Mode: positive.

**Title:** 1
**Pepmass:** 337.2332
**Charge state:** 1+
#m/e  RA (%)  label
69.0702  8.3  C5H9+
81.0700  7.0  C6H9+
95.0856  10.0  C7H11+
109.1012  12.5  C8H13+
111.1168  29.1  C8H15+
121.1013  7.1
131.0856  29.4  C10H11+
133.1012  6.5  C10H13+
135.1172  6.4  C10H15+
145.1012  15.2  C11H13+
159.1171  6.7  C12H15+
255.2108  25.6
273.2206  8.7  C17H30NaO+ (CH2O2 + H2O lost)
291.2309  10.5  C17H32NaO2+ (CH2O2 lost)
301.2155  56.1
302.2188  15.1
319.2245  9.1  C18H32NaO3+ (H2O lost)
337.2344  100.0  precursor
Assignment: Best ion formula, uncertain: C18H34NaO4+. Another ion of the same compound would help confirm this. tR 4.9 min.

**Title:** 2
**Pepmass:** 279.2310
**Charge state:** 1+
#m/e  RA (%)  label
57.0704  38.5  C4H9+
67.0546  29.1  C5H7+
69.0702  18.0  C5H9+
71.0858  14.6  C5H11+
81.0701  50.3  C6H9+
93.0699  18.3  C7H9+
95.0856  44.2  C7H11+
99.0806  11.0  C6H11O+
107.0857  15.2  C8H11+
109.1012  28.1  C8H13+
121.1011  15.6
123.1170  16.8  C9H15+
135.1170  15.6  C10H15+
147.1164  12.7  C11H15+
149.0235  100.0
256.0607  11.1
261.2207  10.9  C18H29O+ (H2O lost)
279.2322  33.2  precursor
Assignment: Composition C18H31O2+; not identified further. tR 4.9 min.

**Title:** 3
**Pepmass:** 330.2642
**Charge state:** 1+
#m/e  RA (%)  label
67.0546  64.2  C5H7+
69.0703  47.9  C5H9+
81.0701  97.9  C6H9+
83.0857  43.7  C6H11+
93.0700  65.5  C7H9+
95.0856  80.9  C7H11+
98.9842  44.3
107.0856  59.8  C8H11+
109.1012  74.4  C8H13+
121.1012  57.7
133.1013  44.5  C10H13+
135.1168  62.4  C10H15+
149.0963  100.0  C10H13O+
149.1324  38.3  C11H17+
267.1741  49.6
277.2159  79.0  C18H29O2+ (2 H2O + NH3 lost)
285.1845  61.3
311.2030  63.4
Assignment: Best ion formula, uncertain: C18H36NO4+. This scan alone may not settle the call. tR 4.9 min.

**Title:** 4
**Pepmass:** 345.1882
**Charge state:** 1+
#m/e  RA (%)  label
81.0701  8.8  C6H9+
95.0855  15.2  C7H11+
109.1013  27.6  C8H13+
129.0699  25.6  C10H9+
143.0856  14.3  C11H11+
145.1013  18.4  C11H13+
169.1012  9.5  C13H13+
177.0733  100.0  C11H13S+
178.0770  11.5
195.1170  12.5  C15H15+
203.0883  7.8  C13H15S+
217.1049  29.9  C14H17S+
251.1794  21.7  C19H23+ (C2H6O2S lost)
267.1757  9.7  C19H23O+ (C2H6OS lost)
284.2946  25.1
299.1823  71.1  C20H27S+ (CH2O2 lost)
300.1852  17.5
345.1888  94.0  precursor
Assignment: Likely formula C21H28O2S ([M+H]+, ion C21H29O2S+). tR 4.9 min.

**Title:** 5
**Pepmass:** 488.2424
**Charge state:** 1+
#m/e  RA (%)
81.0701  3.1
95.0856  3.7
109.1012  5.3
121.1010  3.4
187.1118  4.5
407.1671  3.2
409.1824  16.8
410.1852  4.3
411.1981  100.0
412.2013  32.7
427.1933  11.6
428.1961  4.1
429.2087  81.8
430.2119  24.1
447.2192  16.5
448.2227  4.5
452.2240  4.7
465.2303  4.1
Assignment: Fragments with one fitting formula: 109.1012 C8H13+. Formula candidates: C30H34NO5+ 0.36. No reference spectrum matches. tR 5.0 min.

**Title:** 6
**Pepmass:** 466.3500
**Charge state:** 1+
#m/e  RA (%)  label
75.0266  26.3
81.0701  46.2  C6H9+
95.0856  52.4  C7H11+
107.0856  42.4  C8H11+
109.1012  34.6  C8H13+
119.0854  27.2  C9H11+
121.1013  37.9
123.1171  25.0  C9H15+
133.1012  27.5  C10H13+
135.0804  39.4  C9H11O+
135.1166  29.0  C10H15+
147.1167  25.5  C11H15+
151.0753  33.4  C9H11O2+
159.1170  26.1  C12H15+
175.1118  58.8  C12H15O+
395.2940  100.0  C27H39O2+ (H9NO3 lost)
396.2985  34.5
413.3034  53.6  C27H41O3+ (2 H2O + NH3 lost)
Assignment: Likely formula C27H44O5 ([M+NH4]+, ion C27H48NO5+). This scan alone may not settle the call. tR 4.9 min.
Chance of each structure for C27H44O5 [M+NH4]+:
3alpha,12alpha-Dihydroxy-7-oxo-5beta-cholestan-26-oic acid, CC(CCCC(C)C1CCC2C3C(=O)CC4CC(O)CCC4(C)C3CC(O)C12C)C(=O)O, p=0.10
CC(C)CC1(O)CC(C)C2C1C(=O)C1C3C(O)C(O)C4CC(O)CCC4(C)C3CCC12C, p=0.09
not listed, p=0.81

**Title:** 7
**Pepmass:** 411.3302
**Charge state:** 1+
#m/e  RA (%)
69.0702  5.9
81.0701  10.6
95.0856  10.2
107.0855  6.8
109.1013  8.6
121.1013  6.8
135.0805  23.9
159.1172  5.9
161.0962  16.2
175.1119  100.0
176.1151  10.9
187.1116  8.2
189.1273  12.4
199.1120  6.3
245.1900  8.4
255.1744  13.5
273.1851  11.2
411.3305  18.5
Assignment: Fragments with one fitting formula: 159.1172 C12H15+, 109.1013 C8H13+, 107.0855 C8H11+, 95.0856 C7H11+, 81.0701 C6H9+, 69.0702 C5H9+. Formula candidates: C22H43N4O3+ 0.43. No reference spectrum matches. tR 4.9 min.

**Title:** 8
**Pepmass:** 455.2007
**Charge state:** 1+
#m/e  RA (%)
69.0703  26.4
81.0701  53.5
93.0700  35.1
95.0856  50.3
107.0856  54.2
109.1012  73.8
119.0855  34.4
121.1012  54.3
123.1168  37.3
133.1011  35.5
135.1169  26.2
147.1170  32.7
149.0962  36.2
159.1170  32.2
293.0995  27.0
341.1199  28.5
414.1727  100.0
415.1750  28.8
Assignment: Fragments with one fitting formula: 159.1170 C12H15+, 147.1170 C11H15+, 135.1169 C10H15+, 133.1011 C10H13+, 123.1168 C9H15+, 119.0855 C9H11+, 109.1012 C8H13+, 107.0856 C8H11+, 95.0856 C7H11+, 93.0700 C7H9+, 81.0701 C6H9+, 69.0703 C5H9+. No formula scored well. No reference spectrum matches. tR 4.9 min.

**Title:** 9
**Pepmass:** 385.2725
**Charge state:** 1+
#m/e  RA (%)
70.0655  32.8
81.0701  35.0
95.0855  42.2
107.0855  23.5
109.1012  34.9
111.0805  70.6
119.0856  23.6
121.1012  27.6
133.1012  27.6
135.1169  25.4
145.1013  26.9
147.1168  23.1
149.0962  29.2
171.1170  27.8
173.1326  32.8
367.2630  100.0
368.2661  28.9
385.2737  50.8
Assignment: Losses from the precursor: H2O to 367.2630. Fragments with one fitting formula: 173.1326 C13H17+, 171.1170 C13H15+, 147.1168 C11H15+, 145.1013 C11H13+, 135.1169 C10H15+, 133.1012 C10H13+, 119.0856 C9H11+, 109.1012 C8H13+, 107.0855 C8H11+, 95.0855 C7H11+, 81.0701 C6H9+, 70.0655 C4H8N+. Commonly read as 70.0655 (proline immonium), though other structures fit. No formula scored well. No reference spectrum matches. tR 4.9 min.

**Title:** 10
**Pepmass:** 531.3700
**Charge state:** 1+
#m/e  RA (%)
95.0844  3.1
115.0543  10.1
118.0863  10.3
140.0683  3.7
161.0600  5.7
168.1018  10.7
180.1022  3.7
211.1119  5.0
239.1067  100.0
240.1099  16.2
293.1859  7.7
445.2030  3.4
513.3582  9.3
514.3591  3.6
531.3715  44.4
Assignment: Fragments with one fitting formula: 118.0863 C5H12NO2+, 115.0543 C9H7+. No formula scored well. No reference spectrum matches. tR 4.9 min.

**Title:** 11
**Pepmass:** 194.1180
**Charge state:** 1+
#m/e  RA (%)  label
58.0656  15.1  C3H8N+
81.0701  29.8  C6H9+
93.0699  12.3  C7H9+
95.0492  11.0  C6H7O+ (C5H9NO lost)
95.0855  8.4  C7H11+ (C4H5NO2 lost)
107.0855  9.1  C8H11+ (C3H5NO2 lost)
107.9598  34.5
109.9587  35.3
133.1012  8.7  C10H13+ (CH3NO2 lost)
135.0440  46.5  C8H7O2+ (C3H9N lost)
135.1168  37.9  C10H15+ (CHNO2 lost)
149.1326  7.7
151.9497  9.4
153.9484  12.8
167.0703  14.7
171.9588  7.8
177.1274  12.2
194.1175  100.0  precursor
Assignment: Likely formula C11H15NO2 ([M+H]+, ion C11H16NO2+). tR 4.9 min.

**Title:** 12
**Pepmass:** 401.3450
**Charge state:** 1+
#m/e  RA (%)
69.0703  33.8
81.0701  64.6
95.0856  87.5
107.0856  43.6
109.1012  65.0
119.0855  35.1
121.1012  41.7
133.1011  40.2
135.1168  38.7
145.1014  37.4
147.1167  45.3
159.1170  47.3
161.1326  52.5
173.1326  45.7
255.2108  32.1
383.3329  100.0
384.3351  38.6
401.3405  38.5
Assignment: Losses from the precursor: H2O to 383.3329. Fragments with one fitting formula: 173.1326 C13H17+, 161.1326 C12H17+, 159.1170 C12H15+, 147.1167 C11H15+, 145.1014 C11H13+, 135.1168 C10H15+, 133.1011 C10H13+, 119.0855 C9H11+, 109.1012 C8H13+, 107.0856 C8H11+, 95.0856 C7H11+, 81.0701 C6H9+, 69.0703 C5H9+. Formula candidates: C24H49O2S+ 0.10. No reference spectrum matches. tR 4.9 min.

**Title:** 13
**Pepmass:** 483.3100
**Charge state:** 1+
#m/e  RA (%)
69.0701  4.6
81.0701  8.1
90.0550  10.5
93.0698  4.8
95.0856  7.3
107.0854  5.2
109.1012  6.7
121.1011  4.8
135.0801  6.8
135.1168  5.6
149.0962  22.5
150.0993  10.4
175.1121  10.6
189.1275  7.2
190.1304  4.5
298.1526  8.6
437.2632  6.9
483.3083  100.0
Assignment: Fragments with one fitting formula: 135.1168 C10H15+, 109.1012 C8H13+, 107.0854 C8H11+, 95.0856 C7H11+, 93.0698 C7H9+, 90.0550 C3H8NO2+, 81.0701 C6H9+, 69.0701 C5H9+. No formula scored well. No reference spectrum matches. tR 4.9 min.

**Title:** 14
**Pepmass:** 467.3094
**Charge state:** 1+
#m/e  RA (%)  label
69.0703  12.7  C5H9+
76.0396  12.8
81.0701  24.7  C6H9+
95.0855  21.3  C7H11+
107.0855  19.9  C8H11+
109.1013  27.0  C8H13+
119.0857  12.8  C9H11+
121.1013  19.2
145.1012  13.4  C11H13+
147.1171  15.5  C11H15+
395.2947  34.3
396.2993  12.7
397.3124  15.0  C27H41O2+ (CH3NaO2 lost)
413.3070  24.9  C27H41O3+ (CH3NaO lost)
415.3234  15.9  C27H43O3+ (CHNaO lost)
427.1374  22.1
445.1457  14.8
467.3156  100.0  precursor
Assignment: Best ion formula, uncertain: C28H44NaO4+. This scan alone may not settle the call. tR 4.9 min.

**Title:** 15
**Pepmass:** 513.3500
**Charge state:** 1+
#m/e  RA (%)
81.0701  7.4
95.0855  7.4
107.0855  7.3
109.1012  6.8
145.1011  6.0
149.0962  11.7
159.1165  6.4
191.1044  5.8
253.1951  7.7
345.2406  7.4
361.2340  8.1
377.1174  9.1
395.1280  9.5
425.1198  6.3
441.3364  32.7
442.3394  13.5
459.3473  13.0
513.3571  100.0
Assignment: Fragments with one fitting formula: 159.1165 C12H15+, 145.1011 C11H13+, 109.1012 C8H13+, 107.0855 C8H11+, 95.0855 C7H11+, 81.0701 C6H9+. No formula scored well. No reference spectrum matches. tR 4.9 min.

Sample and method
Organism: Rattus norvegicus
Acquired on: Q Exactive
Material: feces
Dataset: ONR RatStudy
Tags: Sleep Deprivation
